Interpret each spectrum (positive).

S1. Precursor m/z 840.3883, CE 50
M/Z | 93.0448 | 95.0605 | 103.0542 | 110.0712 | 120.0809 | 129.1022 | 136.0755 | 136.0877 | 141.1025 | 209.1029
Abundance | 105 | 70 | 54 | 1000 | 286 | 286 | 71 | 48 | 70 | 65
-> Small ions: 141.1025 C7H13N2O+, 136.0755 C8H10NO+, 129.1022 C6H13N2O+, 120.0809 C8H10N+, 110.0712 C5H8N3+, 103.0542 C8H7+, 95.0605 C5H7N2+, 93.0448 C5H5N2+. Possible markers: 120.0809 (phenylalanine immonium), 110.0712 (histidine immonium). The spectrum may be mixed. Eluted at 15.9 min.

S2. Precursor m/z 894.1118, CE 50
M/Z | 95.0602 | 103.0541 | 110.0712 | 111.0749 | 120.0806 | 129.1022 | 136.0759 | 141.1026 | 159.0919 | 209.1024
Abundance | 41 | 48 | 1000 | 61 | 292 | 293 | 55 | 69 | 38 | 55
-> Small ions: 141.1026 C7H13N2O+, 136.0759 C8H10NO+, 129.1022 C6H13N2O+, 120.0806 C8H10N+, 110.0712 C5H8N3+. Possible markers: 120.0806 (phenylalanine immonium), 110.0712 (histidine immonium). The spectrum may be mixed. Eluted at 15.9 min.

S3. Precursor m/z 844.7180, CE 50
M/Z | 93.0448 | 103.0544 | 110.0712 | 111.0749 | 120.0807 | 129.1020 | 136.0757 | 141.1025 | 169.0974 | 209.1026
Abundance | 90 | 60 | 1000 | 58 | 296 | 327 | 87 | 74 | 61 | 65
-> Small ions: 169.0974 C8H13N2O2+, 141.1025 C7H13N2O+, 136.0757 C8H10NO+, 129.1020 C6H13N2O+, 120.0807 C8H10N+, 110.0712 C5H8N3+, 103.0544 C8H7+, 93.0448 C5H5N2+. Possible markers: 120.0807 (phenylalanine immonium), 110.0712 (histidine immonium). The spectrum may be mixed. Eluted at 15.9 min.

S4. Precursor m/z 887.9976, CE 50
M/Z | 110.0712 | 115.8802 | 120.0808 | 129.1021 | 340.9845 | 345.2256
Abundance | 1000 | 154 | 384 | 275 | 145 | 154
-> Small ions: 129.1021 C6H13N2O+, 120.0808 C8H10N+, 110.0712 C5H8N3+. Possible markers: 120.0808 (phenylalanine immonium), 110.0712 (histidine immonium). The spectrum may be mixed. Eluted at 15.9 min.

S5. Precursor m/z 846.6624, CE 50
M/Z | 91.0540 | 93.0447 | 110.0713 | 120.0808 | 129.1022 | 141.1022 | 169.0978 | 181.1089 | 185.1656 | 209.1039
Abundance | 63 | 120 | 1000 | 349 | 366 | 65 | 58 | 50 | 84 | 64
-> Small ions: 141.1022 C7H13N2O+, 129.1022 C6H13N2O+, 120.0808 C8H10N+, 110.0713 C5H8N3+, 93.0447 C5H5N2+, 91.0540 C7H7+. Possible markers: 120.0808 (phenylalanine immonium), 110.0713 (histidine immonium). The spectrum may be mixed. Eluted at 16.0 min.

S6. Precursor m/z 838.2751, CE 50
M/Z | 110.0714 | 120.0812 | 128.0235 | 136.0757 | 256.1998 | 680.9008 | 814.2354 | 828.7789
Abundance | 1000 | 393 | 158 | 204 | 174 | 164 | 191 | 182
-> Small ions: 136.0757 C8H10NO+, 110.0714 C5H8N3+. Possible markers: 136.0757 (tyrosine immonium), 110.0714 (histidine immonium). The spectrum may be mixed. Eluted at 16.0 min.

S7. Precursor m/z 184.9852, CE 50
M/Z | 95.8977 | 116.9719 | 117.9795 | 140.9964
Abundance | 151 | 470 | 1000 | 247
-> Reads as inorganic or metal-containing ion. Confidence 0.65. Eluted at 16.0 min.

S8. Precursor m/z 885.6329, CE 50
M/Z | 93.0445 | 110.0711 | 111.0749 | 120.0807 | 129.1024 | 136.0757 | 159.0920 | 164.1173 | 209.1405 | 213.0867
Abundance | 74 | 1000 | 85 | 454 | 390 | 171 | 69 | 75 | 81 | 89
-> Small ions: 159.0920 C10H11N2+, 136.0757 C8H10NO+, 129.1024 C6H13N2O+, 120.0807 C8H10N+, 110.0711 C5H8N3+, 93.0445 C5H5N2+. Possible markers: 136.0757 (tyrosine immonium), 120.0807 (phenylalanine immonium), 110.0711 (histidine immonium). The spectrum may be mixed. Eluted at 16.0 min.

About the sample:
Organism: Homo sapiens (uninfected)
Instrument: Thermo Orbitrap Exploris 240
Material: red blood cells
Time: 12 h
Dose: 41 µM
Health: uninfected
Run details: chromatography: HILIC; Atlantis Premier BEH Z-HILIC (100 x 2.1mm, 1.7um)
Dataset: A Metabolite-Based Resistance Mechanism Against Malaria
